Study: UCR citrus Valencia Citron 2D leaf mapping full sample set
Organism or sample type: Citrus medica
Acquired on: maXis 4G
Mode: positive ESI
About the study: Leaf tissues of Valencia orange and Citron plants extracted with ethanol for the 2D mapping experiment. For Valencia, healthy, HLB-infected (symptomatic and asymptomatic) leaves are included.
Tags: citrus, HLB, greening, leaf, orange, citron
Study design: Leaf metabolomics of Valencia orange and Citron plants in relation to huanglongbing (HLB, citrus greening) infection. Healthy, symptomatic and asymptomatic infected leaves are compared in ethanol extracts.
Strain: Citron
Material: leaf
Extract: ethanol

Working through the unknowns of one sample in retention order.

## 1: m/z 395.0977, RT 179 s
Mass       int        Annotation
85.0273    25
109.0266   59
119.0495   67         C8H7O+
127.0401   86
145.0480   38
146.9669   23
147.0438   1000       C9H7O2+
148.0465   66
165.0549   67         C9H9O3+
177.0560   69
207.0614   25
227.0925   25
291.0881   48
325.1656   27
331.0682   23
335.0825   26
343.0301   31
369.0925   22
377.0786   46
393.1264   37
393.2703   25
395.0996   875        C18H19O10+ precursor
Which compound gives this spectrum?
Tentative composition C18H19O10+. May be an in-source fragment.

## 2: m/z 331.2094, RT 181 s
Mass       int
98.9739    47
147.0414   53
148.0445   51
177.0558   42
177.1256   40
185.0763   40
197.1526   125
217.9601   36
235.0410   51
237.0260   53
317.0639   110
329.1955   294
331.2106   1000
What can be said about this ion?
Tentative composition C15H32NaO6+. Another ion of the same compound would help confirm this.

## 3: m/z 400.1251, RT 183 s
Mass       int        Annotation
129.0159   49
144.9899   49
145.0306   399
146.0320   44
147.0403   68
157.0134   44         C6H5O5+
161.0428   56         C6H9O5+
175.0315   102
177.0542   1000       C10H9O3+
178.0540   182
179.0609   58
207.0539   97
217.1170   71
237.0283   61
241.1100   63
281.0185   71
310.1326   71
323.0929   56
325.0264   51
353.0459   36
361.0613   58
365.0065   46
What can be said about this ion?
Ion C17H22NO10+, likely [M+NH4]+ of C17H18O10; structure open. Another ion of the same compound would help confirm this.

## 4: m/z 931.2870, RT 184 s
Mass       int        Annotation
146.0621   62
167.0706   62         C9H11O3+
203.0724   62
230.0560   90
245.1223   60
279.1319   84
309.0961   69         C15H17O7+
329.0949   65         C25H13O+
373.1226   77         C27H17O2+
374.1349   69
395.0957   163        C18H19O10+
396.1199   146
433.1446   447
434.2031   82
472.1931   120
474.2649   69
477.1370   1000       C23H25O11+
478.1441   400
529.1815   69         C31H29O8+
561.2925   62
744.2404   69
789.1857   60         C36H37O20+
Annotation?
Tentative composition C44H51O22+.

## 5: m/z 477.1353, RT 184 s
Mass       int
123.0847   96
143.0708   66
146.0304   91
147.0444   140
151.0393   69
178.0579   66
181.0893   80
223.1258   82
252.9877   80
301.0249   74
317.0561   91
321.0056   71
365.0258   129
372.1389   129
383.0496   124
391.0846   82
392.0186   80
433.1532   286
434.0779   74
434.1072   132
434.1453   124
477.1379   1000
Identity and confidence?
Ion formula C21H26NaO11+; adduct and structure open. Another ion of the same compound would help confirm this.

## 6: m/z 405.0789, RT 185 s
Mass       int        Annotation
89.0378    81         C7H5+
107.0460   71         C5H8NaO+
117.0335   225        C8H5O+
139.0380   92         C7H7O3+
145.0279   374        C9H5O2+
146.0448   65
177.0215   73
177.0548   984        C10H9O3+
178.0575   144
199.0369   642
211.0154   199
229.0338   854        C9H9O7+
229.0691   71
230.0305   118
237.1818   65
273.1326   76
287.0650   65
323.0269   81
335.1297   84
372.6691   79
373.0619   86
405.0783   1000       C17H18NaO10+ precursor
Annotation?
Ion C17H18NaO10+, likely [M+Na]+ of C17H18O10; structure open.

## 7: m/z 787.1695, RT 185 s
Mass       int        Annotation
127.0424   67
145.0274   158        C9H5O2+
146.0371   47
147.0468   53
167.0647   44
177.0526   714
178.0562   104
179.0576   38
199.0369   113
207.0630   56
222.9856   45
229.0300   433        C7H10NaO7+
271.0976   48         C16H15O4+
351.0568   51         C12H15O12+
383.2218   38
397.2046   41
405.0795   1000
406.0828   354
521.1940   45
615.0971   42
755.2131   40
784.2490   42
Annotation?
Ion C34H36NaO20+, likely [2M+Na]+ of C17H18O10; structure open. Another ion of the same compound would help confirm this.

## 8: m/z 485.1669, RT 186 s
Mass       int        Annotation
81.0681    140
82.0744    101
95.0852    81         C7H11+
131.0844   81         C10H11+
134.0375   91
145.0272   192        C9H5O2+
147.0456   104
149.0619   173
150.0586   98
177.0540   1000       C10H9O3+
178.0603   192
185.1322   85         C14H17+
231.0467   78
237.9914   91
247.9418   98
276.0563   85
377.0391   91
381.1178   81         C18H21O9+
409.1378   81
425.1069   446        C19H21O11+
426.1132   147
431.0067   78
Annotation?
Tentative composition C22H29O12+.

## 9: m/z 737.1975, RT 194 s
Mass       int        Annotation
99.0450    99         C5H7O2+
127.0391   590        C6H7O3+
143.0351   117
145.0550   161
146.0512   201
163.0542   161        C13H7+
177.0563   260
189.0475   114
189.0731   99
205.0712   95         C8H13O6+
243.1069   205        C8H19O8+
251.1786   106        C19H23+
264.0820   114
287.0547   1000       C15H11O6+
288.0662   165
289.0858   135        C19H13O3+
291.0647   106        C18H11O4+
317.0630   146        C16H13O7+
349.1096   172        C14H21O10+
376.0113   103
433.1342   154        C18H25O12+
535.6202   110
What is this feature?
Tentative composition C33H37O19+. A better scan would help confirm this.

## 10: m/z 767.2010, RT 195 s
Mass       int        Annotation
99.0434    48         C5H7O2+
103.0392   104        C4H7O3+
109.0274   51         C6H5O2+
127.0384   333        C6H7O3+
145.0467   169
147.0436   32
163.0617   59
187.0589   92         C8H11O5+
246.0568   39
271.0864   136
289.0917   62         C12H17O8+
302.0431   40
307.0999   65         C12H19O9+
317.0639   1000       C16H13O7+
318.0681   143
349.1119   30
360.0912   31
415.1270   26
431.0074   29
433.1350   59         C18H25O12+
749.1850   29
767.2020   44         C34H39O20+ precursor
Identity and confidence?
Ion C34H39O20+, likely [M+H]+ of C34H38O20; structure open.
Ranked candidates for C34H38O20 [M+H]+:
COc1cc(-c2oc3cc(O)cc(O)c3c(=O)c2OC2OC(COC(=O)CC(C)(O)CC(=O)O)C(O)C(O)C2OC2OC(C)C(=O)C(O)C2O)ccc1O (in silico): 11%
other: 89%

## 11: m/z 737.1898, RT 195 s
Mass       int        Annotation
83.0400    54
85.0262    178
109.0243   73
115.0399   65         C5H7O3+
127.0367   360
145.0474   174
147.0425   169        C9H7O2+
162.0417   109
163.0658   65
177.0488   146
211.0768   63
235.0755   84         C16H11O2+
243.1051   71         C8H19O8+
246.0780   63
271.0799   176        C12H15O7+
287.0547   1000       C15H11O6+
288.0525   121
289.0988   65         C23H13+
371.1644   59         C25H23O3+
394.0710   63
414.0861   54
463.0881   54
Identity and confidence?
Tentative composition C33H37O19+.

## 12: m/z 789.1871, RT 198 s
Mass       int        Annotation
127.0383   69         C6H7O3+
137.0610   66
147.0422   76         C7H8NaO2+
185.0463   69
228.1059   69
244.0290   99
269.0558   66         C17H10NaO2+
284.1177   71
313.0987   92
338.0436   97
391.0396   97
409.1065   89
411.1256   125
433.0513   94
473.1278   315
473.7982   69
474.1319   153
521.6744   74
675.7256   71
688.1668   89
727.1812   94         C33H36NaO17+
789.1897   1000       C34H38NaO20+ precursor
Which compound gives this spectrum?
Tentative composition C34H38NaO20+. Another ion of the same compound would help confirm this.

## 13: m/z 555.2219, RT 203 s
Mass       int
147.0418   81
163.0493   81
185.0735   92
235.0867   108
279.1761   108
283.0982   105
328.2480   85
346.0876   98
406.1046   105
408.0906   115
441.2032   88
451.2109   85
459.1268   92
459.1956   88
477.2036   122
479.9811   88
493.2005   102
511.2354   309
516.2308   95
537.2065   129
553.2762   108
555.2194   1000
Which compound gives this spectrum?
Tentative composition C28H36NaO10+. A better scan would help confirm this.

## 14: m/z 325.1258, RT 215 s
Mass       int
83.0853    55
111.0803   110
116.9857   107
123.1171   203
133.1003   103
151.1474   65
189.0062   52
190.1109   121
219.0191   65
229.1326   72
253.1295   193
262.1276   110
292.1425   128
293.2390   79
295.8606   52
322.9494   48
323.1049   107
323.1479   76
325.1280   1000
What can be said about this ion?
No formula scored well. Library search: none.

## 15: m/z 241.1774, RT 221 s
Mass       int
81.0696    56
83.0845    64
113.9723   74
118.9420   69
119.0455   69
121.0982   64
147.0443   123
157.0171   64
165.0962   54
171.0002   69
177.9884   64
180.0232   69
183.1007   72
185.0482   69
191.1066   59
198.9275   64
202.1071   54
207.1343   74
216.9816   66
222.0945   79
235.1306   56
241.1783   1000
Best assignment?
Ion formula C12H26NaO3+; adduct and structure open. Another ion of the same compound would help confirm this.

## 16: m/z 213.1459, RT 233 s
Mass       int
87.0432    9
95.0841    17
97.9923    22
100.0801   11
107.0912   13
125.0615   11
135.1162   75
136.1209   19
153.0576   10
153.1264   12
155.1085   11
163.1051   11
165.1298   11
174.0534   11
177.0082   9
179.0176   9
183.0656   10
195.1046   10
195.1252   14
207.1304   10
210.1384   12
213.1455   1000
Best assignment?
Tentative composition C10H22NaO3+. Another ion of the same compound would help confirm this.

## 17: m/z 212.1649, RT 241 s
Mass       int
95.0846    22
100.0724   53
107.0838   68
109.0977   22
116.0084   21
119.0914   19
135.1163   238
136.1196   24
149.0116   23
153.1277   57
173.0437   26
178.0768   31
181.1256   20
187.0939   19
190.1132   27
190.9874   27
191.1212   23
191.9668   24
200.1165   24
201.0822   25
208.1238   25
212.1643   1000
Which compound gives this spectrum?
Ion formula C12H22NO2+; adduct and structure open.

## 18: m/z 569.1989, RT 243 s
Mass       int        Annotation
121.1013   35         C9H13+
159.0694   26
177.0487   32
212.1171   26
224.0804   30
231.1124   27
251.1403   27
277.1158   35
281.1382   34         C15H21O5+
300.1310   32
318.1188   26
363.1616   27
365.1478   32
400.2488   24
406.1859   30
407.1687   26
435.1565   30
509.1784   34
515.1908   49
567.2237   30
567.2799   29
569.2003   1000       C28H34NaO11+ precursor
Identity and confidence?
Tentative composition C28H34NaO11+. Another ion of the same compound would help confirm this.

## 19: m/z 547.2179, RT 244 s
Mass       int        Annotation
179.1084   209
207.1084   342
219.1190   196
323.1235   193
353.1733   269        C22H25O4+
361.1846   209        C17H29O8+
363.1554   310        C23H23O4+
381.1686   193        C23H25O5+
387.1586   226        C25H23O4+
405.1725   209        C18H29O10+
406.1707   215
409.1659   413
413.1953   334        C24H29O6+
423.1748   342
427.1760   261        C24H27O7+
441.1894   234        C25H29O7+
445.1834   231        C24H29O8+
451.1768   337        C26H27O7+
469.1789   372
487.1943   307        C26H31O9+
488.1983   228
547.2162   1000       C28H35O11+ precursor
What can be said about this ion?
Tentative composition C28H35O11+.

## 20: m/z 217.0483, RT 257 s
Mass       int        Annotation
109.0981   37
115.0580   19
133.9347   13
138.0621   18
143.0406   13
155.0719   12
158.0135   23
159.0519   18
160.9675   20
161.0085   12
161.0578   27         C10H9O2+
169.9532   15
173.0199   16
173.0600   20         C11H9O2+
174.0307   87
185.0227   13
189.0516   14
195.9585   14
202.0258   417
203.0266   47
207.0630   34
217.0490   1000       C12H9O4+ precursor
Annotation?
Ion C12H9O4+, likely [M+H]+ of C12H8O4; structure open. A better scan would help confirm this.
Ranked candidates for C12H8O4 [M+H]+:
Isobergaptene, COc1cc2occc2c2oc(=O)ccc12: 14%
Bergapten, COc1c2ccoc2cc2oc(=O)ccc12: 10%
4-methoxyfuro[2,3-f][1]benzofuran-8-carbaldehyde, COc1c2ccoc2c(C=O)c2ccoc12: 7%
4-methoxyfuro[2,3-f]chromen-7-one, COc1cc2oc(=O)ccc2c2occc12: 7%
4-methoxyfuro[2,3-g]chromen-6-one, COc1c2ccoc2cc2ccc(=O)oc12: 3%
other: 59%

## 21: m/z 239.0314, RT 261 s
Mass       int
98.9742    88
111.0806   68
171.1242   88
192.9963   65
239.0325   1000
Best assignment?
Tentative composition C12H8NaO4+. Another ion of the same compound would help confirm this.

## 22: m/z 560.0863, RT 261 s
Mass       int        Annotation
188.0434   47
216.0423   107
217.0475   68
234.0151   73
244.9793   39
254.0351   289
254.7258   40
256.0321   72
263.0387   408
277.0016   58         C15H5ClF3+
308.1996   41
308.9820   41
343.0942   55
353.0532   1000
353.9715   41
354.0605   131
355.0584   42
362.0507   150
452.0667   238
453.0807   69
484.0968   47
490.6664   49
Identity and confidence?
Tentatively Cc1cc2c(-c3cccc(C=CC(=O)O)c3)c(CC(=O)Nc3ccc(F)cc3C(F)(F)F)c(=O)oc2cc1Cl (C28H18ClF4NO5, [M+H]+). A better scan would help confirm this.
Ranked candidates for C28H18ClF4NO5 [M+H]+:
Cc1cc2c(-c3cccc(C=CC(=O)O)c3)c(CC(=O)Nc3ccc(F)cc3C(F)(F)F)c(=O)oc2cc1Cl: 65%
other: 35%
